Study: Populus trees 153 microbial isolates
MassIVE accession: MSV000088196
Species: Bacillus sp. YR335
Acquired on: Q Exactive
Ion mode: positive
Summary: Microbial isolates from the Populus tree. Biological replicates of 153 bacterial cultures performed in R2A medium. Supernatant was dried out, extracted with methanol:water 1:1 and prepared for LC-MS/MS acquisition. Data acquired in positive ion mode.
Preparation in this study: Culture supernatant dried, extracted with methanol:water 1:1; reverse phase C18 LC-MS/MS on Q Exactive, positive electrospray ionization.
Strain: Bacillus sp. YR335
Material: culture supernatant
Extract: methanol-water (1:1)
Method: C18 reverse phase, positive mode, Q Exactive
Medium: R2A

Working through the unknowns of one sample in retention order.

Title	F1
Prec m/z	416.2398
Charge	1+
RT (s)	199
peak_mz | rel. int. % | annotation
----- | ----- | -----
114.0552 | 9 | C5H8NO2+
116.0709 | 7 | C5H10NO2+
120.0811 | 9 | 
126.0915 | 7 | C7H12NO+
129.1025 | 12 | C6H13N2O+
132.1023 | 13 | C6H14NO2+
133.0861 | 9 | C6H13O3+
140.0708 | 26 | C7H10NO2+
159.0918 | 7 | C10H11N2+
168.1022 | 9 | C9H14NO2+
182.1180 | 13 | C10H16NO2+
186.0765 | 100 | C8H12NO4+
188.0710 | 37 | C11H10NO2+
189.0753 | 17 | 
205.0975 | 10 | C11H13N2O2+
212.0922 | 8 | C10H14NO4+
214.1077 | 12 | C10H16NO4+
224.0921 | 20 | C11H14NO4+
228.1235 | 33 | C11H18NO4+
231.1708 | 17 | C11H23N2O3+
238.1080 | 12 | C12H16NO4+
239.1393 | 9 | C12H19N2O3+
255.1710 | 17 | C13H23N2O3+
257.1497 | 13 | C12H21N2O4+
267.1709 | 39 | C14H23N2O3+
270.1343 | 16 | C13H20NO5+
271.1377 | 7 | 
278.1393 | 11 | 
284.1134 | 10 | C13H18NO6+
285.1449 | 20 | C13H21N2O5+
288.1020 | 7 | 
299.1607 | 10 | C14H23N2O5+
311.1605 | 11 | C15H23N2O5+
325.1765 | 26 | C16H25N2O5+ (C3H9NO2 lost)
327.1921 | 20 | C16H27N2O5+ (C3H7NO2 lost)
351.1913 | 10 | C18H27N2O5+ (CH7NO2 lost)
-> Best ion formula, uncertain: C19H34N3O7+.

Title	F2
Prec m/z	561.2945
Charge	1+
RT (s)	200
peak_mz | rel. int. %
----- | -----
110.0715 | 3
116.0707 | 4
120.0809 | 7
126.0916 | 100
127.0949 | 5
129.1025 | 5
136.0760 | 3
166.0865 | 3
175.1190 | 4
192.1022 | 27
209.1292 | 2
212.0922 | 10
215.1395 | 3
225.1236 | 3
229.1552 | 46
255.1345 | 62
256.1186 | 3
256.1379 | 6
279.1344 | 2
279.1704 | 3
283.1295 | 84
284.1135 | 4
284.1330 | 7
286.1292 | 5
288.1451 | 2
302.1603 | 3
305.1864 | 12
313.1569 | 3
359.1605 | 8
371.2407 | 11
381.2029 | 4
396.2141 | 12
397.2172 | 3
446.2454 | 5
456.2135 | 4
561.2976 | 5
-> Fragments with one fitting formula: 126.0916 C7H12NO+.

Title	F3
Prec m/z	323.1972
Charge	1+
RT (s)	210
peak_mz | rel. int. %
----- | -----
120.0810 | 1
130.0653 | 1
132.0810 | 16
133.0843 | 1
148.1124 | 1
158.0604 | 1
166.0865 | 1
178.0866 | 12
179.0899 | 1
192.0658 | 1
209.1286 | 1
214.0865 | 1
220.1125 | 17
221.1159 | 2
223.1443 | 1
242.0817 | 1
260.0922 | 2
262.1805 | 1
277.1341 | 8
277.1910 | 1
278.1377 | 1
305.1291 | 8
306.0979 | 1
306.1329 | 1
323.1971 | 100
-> Fragments with one fitting formula: 132.0810 C9H10N+. Ranked ion formulas (unconfirmed): C17H27N2O4+ (score 0.44, explains 55%).

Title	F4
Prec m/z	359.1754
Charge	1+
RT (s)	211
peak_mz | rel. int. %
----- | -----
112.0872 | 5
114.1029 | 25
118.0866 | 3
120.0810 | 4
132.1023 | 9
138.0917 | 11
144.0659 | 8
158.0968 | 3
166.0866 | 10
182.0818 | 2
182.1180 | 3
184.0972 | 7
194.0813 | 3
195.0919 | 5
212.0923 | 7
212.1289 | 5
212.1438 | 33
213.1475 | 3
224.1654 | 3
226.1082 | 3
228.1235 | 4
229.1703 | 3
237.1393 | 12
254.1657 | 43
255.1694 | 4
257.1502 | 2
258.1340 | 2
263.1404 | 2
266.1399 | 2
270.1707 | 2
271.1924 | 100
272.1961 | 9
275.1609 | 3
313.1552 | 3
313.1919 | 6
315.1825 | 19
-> Fragments with one fitting formula: 166.0866 C9H12NO2+, 144.0659 C6H10NO3+, 138.0917 C8H12NO+, 132.1023 C6H14NO2+, 114.1029 C5H12N3+, 112.0872 C5H10N3+.

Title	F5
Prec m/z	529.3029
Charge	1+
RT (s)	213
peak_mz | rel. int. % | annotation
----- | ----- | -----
110.0716 | 2 | 
116.0710 | 1 | 
120.0811 | 1 | 
126.0916 | 100 | C7H12NO+
127.0948 | 4 | 
183.1496 | 1 | 
212.0922 | 4 | C10H14NO4+
229.1553 | 52 | C11H21N2O3+
230.1589 | 3 | 
273.1604 | 43 | C16H21N2O2+
274.1640 | 4 | 
301.1552 | 10 | C17H21N2O3+
302.1584 | 1 | 
305.1864 | 2 | 
311.1613 | 2 | 
402.2395 | 6 | C22H32N3O4+
414.2408 | 2 | 
432.2505 | 2 | 
446.2300 | 2 | 
529.3023 | 1 | precursor
-> Best ion formula, uncertain: C28H41N4O6+. Another ion of the same compound would help confirm this.

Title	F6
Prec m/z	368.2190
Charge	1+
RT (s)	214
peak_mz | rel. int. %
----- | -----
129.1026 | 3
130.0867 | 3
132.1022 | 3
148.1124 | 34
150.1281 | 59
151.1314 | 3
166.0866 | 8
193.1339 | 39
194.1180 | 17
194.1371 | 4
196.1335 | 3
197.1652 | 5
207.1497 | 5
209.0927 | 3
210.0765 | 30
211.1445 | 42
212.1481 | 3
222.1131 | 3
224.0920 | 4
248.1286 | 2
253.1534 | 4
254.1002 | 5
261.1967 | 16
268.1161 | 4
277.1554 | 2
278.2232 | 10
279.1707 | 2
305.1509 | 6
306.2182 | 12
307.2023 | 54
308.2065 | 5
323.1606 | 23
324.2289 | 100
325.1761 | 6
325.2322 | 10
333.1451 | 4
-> Neutral losses: CO2 to 324.2289, C2H7N to 323.1606. Fragments with one fitting formula: 166.0866 C9H12NO2+, 150.1281 C10H16N+, 148.1124 C10H14N+. Ranked ion formulas (unconfirmed): C18H30N3O5+ (score 0.12, explains 91%).

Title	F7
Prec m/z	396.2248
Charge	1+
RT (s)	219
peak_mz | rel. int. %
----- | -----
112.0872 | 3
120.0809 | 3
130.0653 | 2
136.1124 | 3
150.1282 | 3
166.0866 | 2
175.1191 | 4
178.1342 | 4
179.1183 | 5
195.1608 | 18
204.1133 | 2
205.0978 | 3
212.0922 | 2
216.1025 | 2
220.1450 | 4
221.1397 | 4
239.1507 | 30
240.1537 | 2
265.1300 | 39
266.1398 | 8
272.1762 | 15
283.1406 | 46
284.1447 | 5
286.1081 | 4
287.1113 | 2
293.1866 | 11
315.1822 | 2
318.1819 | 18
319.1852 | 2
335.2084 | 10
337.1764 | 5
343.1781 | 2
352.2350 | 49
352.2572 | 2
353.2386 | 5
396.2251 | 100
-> Neutral losses: CO2 to 352.2350. Ranked ion formulas (unconfirmed): C18H30N5O5+ (score 0.76, explains 91%). Top candidate: [M+H]+ of C18H29N5O5. If C18H30N5O5+: peaks explained: 352.2350 C17H30N5O3+, 343.1781 C18H23N4O3+, 337.1764 C17H25N2O5+, 335.2084 C17H27N4O3+, 318.1819 C17H24N3O3+, 315.1822 C17H23N4O2+, 293.1866 C16H25N2O3+, 283.1406 C12H19N4O4+, 272.1762 C16H22N3O+, 265.1300 C12H17N4O3+, 239.1507 C11H19N4O2+, 220.1450 C12H18N3O+, 216.1025 C13H14NO2+, 205.0978 C11H13N2O2+, 195.1608 C10H19N4+, 179.1183 C10H15N2O+, 178.1342 C10H16N3+, 175.1191 C6H15N4O2+, 166.0866 C9H12NO2+, 150.1282 C10H16N+, 136.1124 C9H14N+, 112.0872 C5H10N3+.

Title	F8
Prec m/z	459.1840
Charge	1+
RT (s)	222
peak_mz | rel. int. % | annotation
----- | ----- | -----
110.0715 | 1 | 
120.0810 | 1 | 
132.1021 | 1 | 
136.0758 | 1 | 
156.0771 | 1 | 
166.0865 | 1 | 
182.1176 | 1 | 
183.0631 | 3 | C7H12NaO4+
184.0971 | 3 | 
195.0630 | 3 | C8H12NaO4+
197.1288 | 1 | 
198.0764 | 1 | 
212.0921 | 31 | 
213.0738 | 5 | C8H14NaO5+
213.0950 | 1 | 
214.1077 | 1 | 
215.1395 | 1 | 
228.1236 | 3 | 
229.1553 | 2 | 
269.1000 | 24 | C11H18NaO6+
270.1034 | 2 | 
272.0926 | 1 | 
283.1298 | 1 | 
283.1657 | 1 | 
284.1134 | 1 | 
299.1107 | 16 | C12H20NaO7+
300.1140 | 1 | 
311.1606 | 7 | 
312.1648 | 1 | 
325.1767 | 1 | 
329.1718 | 1 | 
343.1328 | 1 | 
355.1371 | 21 | C15H24NaO8+
356.1405 | 2 | 
424.2455 | 1 | 
459.1845 | 100 | precursor
-> Likely formula C19H32O11 ([M+Na]+, ion C19H32NaO11+). Likely class: Carboxylic acids and derivatives. This scan alone may not settle the call.
Possible structures for C19H32O11 [M+Na]+ (probability): CC(O)CC(=O)OC(C)CC(=O)OC(C)CC(=O)OC(C)CC(=O)OCC(O)CO 0.35; something else 0.65

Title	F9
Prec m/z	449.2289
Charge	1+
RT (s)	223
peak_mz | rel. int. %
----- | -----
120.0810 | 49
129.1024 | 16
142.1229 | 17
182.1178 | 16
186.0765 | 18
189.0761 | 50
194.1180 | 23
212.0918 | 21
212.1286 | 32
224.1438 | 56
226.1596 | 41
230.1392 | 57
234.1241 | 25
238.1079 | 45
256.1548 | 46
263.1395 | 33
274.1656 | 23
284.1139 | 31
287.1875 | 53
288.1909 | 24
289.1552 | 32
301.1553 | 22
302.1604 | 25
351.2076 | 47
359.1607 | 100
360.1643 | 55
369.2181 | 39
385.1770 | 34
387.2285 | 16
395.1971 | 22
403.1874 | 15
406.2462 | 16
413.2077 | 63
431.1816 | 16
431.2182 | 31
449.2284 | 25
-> Neutral losses: H2O to 431.2182, 2 H2O to 413.2077, C2H6O to 403.1874, 3 H2O to 395.1971. Ranked ion formulas (unconfirmed): C23H33N2O7+ (score 0.85, explains 91%). Top candidate: [M+H]+ of C23H32N2O7. If C23H33N2O7+: peaks explained: 431.2182 C23H31N2O6+, 413.2077 C23H29N2O5+, 403.1874 C21H27N2O6+, 395.1971 C23H27N2O4+, 387.2285 C22H31N2O4+, 385.1770 C21H25N2O5+, 369.2181 C22H29N2O3+, 359.1607 C19H23N2O5+, 351.2076 C22H27N2O2+, 302.1604 C14H24NO6+, 301.1553 C17H21N2O3+, 289.1552 C16H21N2O3+, 284.1139 C13H18NO6+, 274.1656 C13H24NO5+, 263.1395 C14H19N2O3+, 256.1548 C13H22NO4+, 238.1079 C12H16NO4+, 230.1392 C11H20NO4+, 226.1596 C16H20N+, 224.1438 C16H18N+, 212.1286 C11H18NO3+, 212.0918 C10H14NO4+, 194.1180 C11H16NO2+, 189.0761 C8H13O5+, 186.0765 C8H12NO4+, 182.1178 C10H16NO2+, 142.1229 C8H16NO+, 129.1024 C6H13N2O+.

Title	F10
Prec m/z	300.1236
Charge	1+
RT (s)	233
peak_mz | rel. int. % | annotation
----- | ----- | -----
103.0543 | 4 | C8H7+
107.0492 | 1 | C7H7O+
111.0805 | 2 | C7H11O+
118.0864 | 7 | C5H12NO2+
121.0650 | 8 | C8H9O+
130.0653 | 2 | C9H8N+
131.0493 | 5 | C9H7O+
132.1022 | 2 | 
137.0837 | 3 | C8H11NO+•
140.0709 | 2 | C7H10NO2+
141.0184 | 5 | C6H5O4+
142.0864 | 1 | C7H12NO2+
151.0631 | 5 | C8H9NO2+•
152.0710 | 7 | C8H10NO2+
155.0704 | 3 | C8H11O3+
179.1545 | 3 | 
184.0760 | 3 | C12H10NO+
187.0601 | 1 | 
194.0816 | 3 | C10H12NO3+
196.1331 | 2 | 
208.1337 | 5 | 
210.0915 | 5 | C14H12NO+ (C3H6O3 lost)
210.1495 | 1 | 
212.1074 | 1 | C14H14NO+ (C3H4O3 lost)
226.1232 | 2 | C15H16NO+ (C2H2O3 lost)
236.1284 | 9 | 
253.1704 | 1 | 
254.1182 | 19 | C16H16NO2+ (CH2O2 lost)
254.1389 | 14 | 
255.1216 | 1 | 
266.1389 | 6 | 
272.1288 | 12 | C16H18NO3+ (CO lost)
273.1320 | 1 | 
282.1127 | 5 | C17H16NO3+ (H2O lost)
282.1344 | 1 | 
300.1236 | 100 | precursor
-> Best ion formula, uncertain: C17H18NO4+.

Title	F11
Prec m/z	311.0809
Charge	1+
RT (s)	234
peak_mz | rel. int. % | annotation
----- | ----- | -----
108.0446 | 6 | C6H6NO+
116.0708 | 1 | 
123.0806 | 1 | 
136.1124 | 3 | C9H14N+
148.0760 | 1 | 
152.0706 | 1 | 
152.1074 | 1 | 
155.0693 | 1 | 
156.0116 | 33 | C6H6NO2S+
156.0771 | 29 | C6H10N3O2+
157.0152 | 1 | 
157.0806 | 1 | 
166.0866 | 5 | C9H12NO2+
166.1229 | 1 | 
208.1336 | 6 | 
212.0922 | 1 | 
218.0234 | 7 | C6H8N3O4S+ (C6H7N lost)
218.1181 | 1 | 
220.1339 | 2 | 
225.1028 | 1 | 
230.0799 | 1 | 
236.0344 | 1 | 
236.1286 | 10 | 
237.1319 | 3 | 
245.1038 | 16 | C12H13N4O2+ (H2O2S lost)
246.1112 | 1 | 
247.1442 | 2 | 
264.1234 | 5 | 
265.0620 | 1 | 
265.1268 | 1 | 
265.1551 | 17 | 
266.1394 | 1 | 
266.1564 | 1 | 
292.1185 | 1 | 
293.1502 | 3 | 
311.0814 | 100 | precursor
-> [M+H]+ of C12H14N4O4S; best candidate, uncertain: Sulfadimethoxine, COc1cc(NS(=O)(=O)c2ccc(N)cc2)nc(OC)n1. Likely class: Benzene and substituted derivatives.
Possible structures for C12H14N4O4S [M+H]+ (probability): Sulfadimethoxine, COc1cc(NS(=O)(=O)c2ccc(N)cc2)nc(OC)n1 0.56; Sulfadoxine, COc1ncnc(NS(=O)(=O)c2ccc(N)cc2)c1OC 0.15; sulphamoprine, COc1cc(OC)nc(NS(=O)(=O)c2ccc(N)cc2)n1 0.09; COc1cc(NS(=O)(=O)c2ccc(N)cc2)nc(CO)n1 (in silico) 0.04; something else 0.16

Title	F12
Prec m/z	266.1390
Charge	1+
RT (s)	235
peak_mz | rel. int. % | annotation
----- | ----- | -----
108.0809 | 1 | 
120.0810 | 2 | 
123.0806 | 1 | 
136.0761 | 1 | 
148.0759 | 4 | C9H10NO+
148.1123 | 2 | 
151.0630 | 2 | 
152.0345 | 50 | C7H6NO3+
152.0710 | 2 | 
153.0378 | 2 | 
164.0709 | 16 | C9H10NO2+
166.0866 | 7 | C9H12NO2+
170.0452 | 6 | C7H8NO4+ (C7H12 lost)
176.1073 | 3 | 
178.0502 | 9 | C9H8NO3+ (C5H12O lost)
178.0867 | 3 | C10H12NO2+ (C4H8O2 lost)
182.0815 | 4 | C9H12NO3+ (C5H8O lost)
192.0662 | 3 | 
192.0784 | 2 | 
192.1020 | 5 | C11H14NO2+ (C3H6O2 lost)
194.1180 | 1 | 
201.0837 | 1 | 
202.0860 | 2 | 
210.0764 | 67 | C10H12NO4+ (C4H8 lost)
211.0797 | 3 | 
220.0973 | 52 | C12H14NO3+ (C2H6O lost)
220.1336 | 17 | C13H18NO2+ (CH2O2 lost)
221.1008 | 4 | 
221.1371 | 2 | 
222.1130 | 4 | C12H16NO3+ (C2H4O lost)
238.1078 | 51 | C12H16NO4+ (C2H4 lost)
238.1441 | 10 | C13H20NO3+ (CO lost)
239.1113 | 3 | 
248.0922 | 1 | 
248.1283 | 2 | 
266.1391 | 100 | precursor
-> Composition C14H20NO4+; not identified further. This scan alone may not settle the call.

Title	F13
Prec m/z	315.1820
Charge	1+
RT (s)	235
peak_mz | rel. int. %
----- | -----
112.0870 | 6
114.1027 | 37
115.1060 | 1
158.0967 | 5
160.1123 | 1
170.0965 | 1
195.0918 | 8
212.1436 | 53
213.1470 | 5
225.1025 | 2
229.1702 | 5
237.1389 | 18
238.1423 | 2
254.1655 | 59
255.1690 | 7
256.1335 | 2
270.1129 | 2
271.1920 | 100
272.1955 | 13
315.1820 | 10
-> Neutral losses: CO2 to 271.1920. Ranked ion formulas (unconfirmed): C17H23N4O2+ (score 0.83, explains 86%). Top candidate: [M+H]+ of C17H22N4O2. If C17H23N4O2+: fragments: 271.1920 C16H23N4+, 254.1655 C16H20N3+, 237.1389 C16H17N2+, 229.1702 C15H21N2+, 212.1436 C15H18N+, 195.0918 C13H11N2+, 158.0967 C11H12N+, 114.1027 C5H12N3+, 112.0870 C5H10N3+.

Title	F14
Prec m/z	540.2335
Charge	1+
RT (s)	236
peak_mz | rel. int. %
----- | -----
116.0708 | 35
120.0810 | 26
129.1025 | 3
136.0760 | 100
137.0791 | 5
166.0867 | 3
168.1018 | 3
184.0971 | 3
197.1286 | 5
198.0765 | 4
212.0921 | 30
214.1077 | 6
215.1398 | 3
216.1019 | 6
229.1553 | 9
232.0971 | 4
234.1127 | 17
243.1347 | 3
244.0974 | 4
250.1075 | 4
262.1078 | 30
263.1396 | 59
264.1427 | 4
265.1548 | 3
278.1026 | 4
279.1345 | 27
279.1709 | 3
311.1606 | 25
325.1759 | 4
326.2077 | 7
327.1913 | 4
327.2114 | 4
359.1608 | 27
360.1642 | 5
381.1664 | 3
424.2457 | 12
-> Fragments with one fitting formula: 136.0760 C8H10NO+, 116.0708 C5H10NO2+. Commonly read as 136.0760 (tyrosine immonium), though other structures fit. Ranked ion formulas (unconfirmed): C28H34N3O8+ (score 0.10, explains 93%).

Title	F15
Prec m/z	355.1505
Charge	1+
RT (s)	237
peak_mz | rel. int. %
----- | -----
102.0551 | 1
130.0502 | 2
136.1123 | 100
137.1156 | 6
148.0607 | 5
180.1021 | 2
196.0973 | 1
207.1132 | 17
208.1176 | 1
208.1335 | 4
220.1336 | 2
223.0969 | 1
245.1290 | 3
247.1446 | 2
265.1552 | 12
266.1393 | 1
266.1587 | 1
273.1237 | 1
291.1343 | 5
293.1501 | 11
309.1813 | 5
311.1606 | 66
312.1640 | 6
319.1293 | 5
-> Neutral losses: CO2 to 311.1606. Fragments with one fitting formula: 136.1123 C9H14N+. Ranked ion formulas (unconfirmed): C16H23N2O7+ (score 0.33, explains 87%).

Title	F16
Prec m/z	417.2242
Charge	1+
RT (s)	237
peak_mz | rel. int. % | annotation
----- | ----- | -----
102.0552 | 12 | C4H8NO2+
114.0552 | 2 | 
115.0392 | 13 | C5H7O3+
118.0865 | 2 | 
120.0810 | 3 | 
130.0502 | 3 | 
132.1022 | 8 | C6H14NO2+
168.1022 | 10 | C9H14NO2+
182.1179 | 25 | C10H16NO2+
183.1213 | 3 | 
187.0605 | 76 | C8H11O5+
188.0638 | 4 | 
188.0710 | 2 | 
194.1179 | 2 | 
196.0609 | 6 | C9H10NO4+
198.1127 | 4 | C10H16NO3+
208.1338 | 2 | 
222.1131 | 5 | C12H16NO3+
228.1234 | 7 | C11H18NO4+
240.1236 | 7 | C12H18NO4+
242.1181 | 3 | 
252.1235 | 9 | C13H18NO4+
254.1398 | 4 | C13H20NO4+
258.1343 | 49 | C12H20NO5+
259.1372 | 3 | 
268.1183 | 3 | 
272.1498 | 100 | C13H22NO5+
273.1527 | 9 | 
286.1079 | 6 | C16H16NO4+
286.1292 | 11 | C13H20NO6+
300.1448 | 9 | C14H22NO6+
309.1813 | 2 | 
333.1439 | 3 | 
335.1971 | 3 | 
353.2083 | 2 | 
377.1328 | 3 | 
-> Likely formula C19H32N2O8 ([M+H]+, ion C19H33N2O8+).
